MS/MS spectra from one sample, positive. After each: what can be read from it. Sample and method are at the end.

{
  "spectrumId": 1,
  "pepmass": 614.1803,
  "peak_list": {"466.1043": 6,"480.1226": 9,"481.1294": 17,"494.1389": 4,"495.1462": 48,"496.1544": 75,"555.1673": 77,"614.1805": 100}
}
No formula scored well. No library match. RT = 2.7 min CE 50.

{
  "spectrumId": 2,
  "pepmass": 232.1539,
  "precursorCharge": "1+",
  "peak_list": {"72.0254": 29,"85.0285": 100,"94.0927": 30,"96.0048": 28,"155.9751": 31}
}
Composition C11H22NO4+; not identified further. Much of the strong signal is not assigned to this ion. RT = 2.7 min CE 50.

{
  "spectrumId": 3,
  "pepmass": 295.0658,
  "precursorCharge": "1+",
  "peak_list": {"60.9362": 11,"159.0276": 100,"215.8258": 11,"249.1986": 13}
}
Tentative composition C10H8N8NaO2+. RT = 2.7 min CE 50.
Annotated peaks: m/z 159.0276 C5H4N4NaO+ (loss of C5H4N4O)

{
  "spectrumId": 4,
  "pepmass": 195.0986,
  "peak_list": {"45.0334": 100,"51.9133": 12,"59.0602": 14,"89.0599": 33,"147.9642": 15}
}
No formula scored well. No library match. The spectrum may be mixed. RT = 2.7 min CE 50.

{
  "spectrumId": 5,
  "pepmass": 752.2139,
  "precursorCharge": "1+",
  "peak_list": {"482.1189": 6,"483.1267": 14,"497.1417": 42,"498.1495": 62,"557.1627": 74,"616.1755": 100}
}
Tentative formulas, best first: C32H38N3O18+ (100% of fragment height). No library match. RT = 2.7 min CE 50.

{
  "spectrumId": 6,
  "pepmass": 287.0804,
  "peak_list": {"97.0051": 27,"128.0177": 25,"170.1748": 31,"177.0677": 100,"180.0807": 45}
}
[M+H]+ of C9H20O6P2; best candidate, uncertain: CCC1(COP(C)(=O)OC)COP(C)(=O)OC1. This scan alone may not settle the call. RT = 2.7 min CE 50.
Annotated peaks: m/z 177.0677 C7H14O3P+ (loss of C2H7O3P); m/z 97.0051 CH6O3P+ (loss of C8H15O3P)
Candidates for C9H20O6P2 [M+H]+, with the chance of each: CCC1(COP(C)(=O)OC)COP(C)(=O)OC1, p=66%; none of these, p=34%

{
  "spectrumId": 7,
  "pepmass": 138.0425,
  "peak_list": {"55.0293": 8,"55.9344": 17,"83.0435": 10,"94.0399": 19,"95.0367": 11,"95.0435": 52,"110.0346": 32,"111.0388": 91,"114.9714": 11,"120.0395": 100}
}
No formula scored well. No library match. The spectrum may be mixed. RT = 2.7 min CE 50.

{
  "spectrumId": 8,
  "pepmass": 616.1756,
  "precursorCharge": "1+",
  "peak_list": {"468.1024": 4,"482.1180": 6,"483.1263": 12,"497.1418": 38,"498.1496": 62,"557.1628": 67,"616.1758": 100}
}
Tentative formulas, best first: C28H30N3O13+ (97% of fragment height). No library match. RT = 2.7 min CE 50.

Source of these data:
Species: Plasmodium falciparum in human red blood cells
Instrument: Thermo Orbitrap Exploris 240
Dose: 41 µM
Health: infected
Strain: PfD7-GFP
Time: 12 h
Material: red blood cells
This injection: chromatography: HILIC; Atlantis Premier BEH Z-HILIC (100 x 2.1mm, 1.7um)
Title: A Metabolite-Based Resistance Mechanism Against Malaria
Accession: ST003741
